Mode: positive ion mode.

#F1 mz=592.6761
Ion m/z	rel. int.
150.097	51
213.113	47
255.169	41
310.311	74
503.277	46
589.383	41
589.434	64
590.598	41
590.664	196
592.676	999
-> Best ion formula, uncertain: C41H86N+. This scan alone may not settle the call. It comes off at 9.9 min.

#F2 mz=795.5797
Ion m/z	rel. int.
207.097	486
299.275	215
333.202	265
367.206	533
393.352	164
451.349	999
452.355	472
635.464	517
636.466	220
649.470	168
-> Unassigned. It comes off at 9.9 min.

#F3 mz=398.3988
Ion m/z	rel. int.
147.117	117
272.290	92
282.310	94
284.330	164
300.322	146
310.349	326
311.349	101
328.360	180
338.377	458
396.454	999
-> Best ion formula, uncertain: C25H52NO2+. It comes off at 10.1 min.

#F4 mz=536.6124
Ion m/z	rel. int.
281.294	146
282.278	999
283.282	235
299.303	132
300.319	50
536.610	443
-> Best ion formula, uncertain: C37H78N+. Much of the strong signal is not assigned to this ion. It comes off at 10.4 min.

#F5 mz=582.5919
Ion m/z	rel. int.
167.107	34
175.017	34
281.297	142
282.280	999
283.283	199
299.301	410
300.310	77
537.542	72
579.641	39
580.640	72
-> [M+NH4]+ of C36H72N2O2; a weak lead is N-[2-(hexadecanoylamino)ethyl]octadecanamide, CCCCCCCCCCCCCCCCCC(=O)NCCNC(=O)CCCCCCCCCCCCCCC or something close to it. It comes off at 10.4 min.
Peak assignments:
  m/z 281.297 C18H37N2+
  m/z 282.280 C18H36NO+
Structure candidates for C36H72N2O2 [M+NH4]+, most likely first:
  N-[2-(hexadecanoylamino)ethyl]octadecanamide, CCCCCCCCCCCCCCCCCC(=O)NCCNC(=O)CCCCCCCCCCCCCCC: 0.70
  something else: 0.30

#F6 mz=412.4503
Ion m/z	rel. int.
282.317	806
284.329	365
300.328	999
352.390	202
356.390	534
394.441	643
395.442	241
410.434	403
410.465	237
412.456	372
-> Ion C27H58NO+, likely [M+H]+ of C27H57NO; structure open. This scan alone may not settle the call. It comes off at 10.7 min.
Peak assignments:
  m/z 282.317 C19H40N+ loss of C8H18O
  m/z 300.328 C19H42NO+ loss of C8H16
  m/z 356.390 C23H50NO+ loss of C4H8
  m/z 394.441 C27H56N+ loss of H2O
  m/z 412.456 C27H58NO+ (precursor)
Structure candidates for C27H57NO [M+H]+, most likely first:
  CCCCCCCCCCCCCCCCCCC[N+]([O-])(CCCC)CCCC (in silico): 0.10
  something else: 0.90

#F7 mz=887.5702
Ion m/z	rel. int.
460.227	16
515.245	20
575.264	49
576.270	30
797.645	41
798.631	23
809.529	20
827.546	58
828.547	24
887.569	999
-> Losses from the precursor: C6H6 to 809.529. It comes off at 10.9 min.

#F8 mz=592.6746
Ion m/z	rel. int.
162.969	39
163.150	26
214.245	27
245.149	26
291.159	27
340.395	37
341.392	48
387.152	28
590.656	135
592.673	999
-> By mass alone: 163.150 C12H19+. It comes off at 11.0 min.

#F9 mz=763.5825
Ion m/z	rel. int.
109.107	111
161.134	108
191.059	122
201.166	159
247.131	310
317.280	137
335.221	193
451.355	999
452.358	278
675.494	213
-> By mass alone: 161.134 C12H17+. It comes off at 11.1 min.

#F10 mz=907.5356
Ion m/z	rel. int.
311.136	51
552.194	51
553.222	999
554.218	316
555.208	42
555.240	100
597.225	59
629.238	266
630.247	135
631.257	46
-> Best ion formula, uncertain: C55H72N4NaO6+. It comes off at 11.4 min.
Peak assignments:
  m/z 552.194 C33H27N3NaO4+
  m/z 553.222 C33H30N4NaO3+
  m/z 555.208 C34H27N4O4+
  m/z 597.225 C37H34NaO6+
  m/z 629.238 C35H34N4NaO6+
Structure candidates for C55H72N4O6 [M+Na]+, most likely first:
  Pheophytin-b, C=Cc1c(C)c2cc3nc(c4c5[nH]c(cc6nc(cc1[nH]2)C(C=O)=C6CC)c(C)c5C(=O)C4C(=O)OC)C(CCC(=O)OCC=C(C)CCCC(C)CCCC(C)CCCC(C)C)C3C: 0.12
  something else: 0.88

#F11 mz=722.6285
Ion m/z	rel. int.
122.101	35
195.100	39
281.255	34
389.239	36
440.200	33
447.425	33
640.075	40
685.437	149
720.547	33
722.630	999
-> Ion formula C42H85NNaO6+; adduct and structure open. This ion alone may not settle the call. It comes off at 11.5 min.

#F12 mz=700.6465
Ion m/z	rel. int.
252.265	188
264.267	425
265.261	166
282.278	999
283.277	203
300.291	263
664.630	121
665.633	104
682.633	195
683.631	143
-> Ion formula C42H86NO6+; adduct and structure open. This scan alone may not settle the call. It comes off at 11.6 min.

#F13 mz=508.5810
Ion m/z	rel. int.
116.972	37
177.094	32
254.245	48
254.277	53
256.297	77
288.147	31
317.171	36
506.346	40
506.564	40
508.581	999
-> Best ion formula, uncertain: C35H74N+. It comes off at 11.9 min.

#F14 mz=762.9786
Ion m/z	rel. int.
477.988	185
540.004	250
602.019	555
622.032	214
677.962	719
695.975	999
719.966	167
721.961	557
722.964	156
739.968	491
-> No annotation. It comes off at 12.8 min.

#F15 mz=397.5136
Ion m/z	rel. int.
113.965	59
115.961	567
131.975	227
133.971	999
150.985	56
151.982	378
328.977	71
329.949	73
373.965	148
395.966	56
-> Likely inorganic or metal-containing ion. It comes off at 12.9 min.

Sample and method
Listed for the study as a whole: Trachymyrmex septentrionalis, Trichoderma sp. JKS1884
Acquired on: maXis
Material: fungus garden
Extract: dichloromethane:methanol 2:1
Time: day 0
Treatment: untreated (dry)
Project: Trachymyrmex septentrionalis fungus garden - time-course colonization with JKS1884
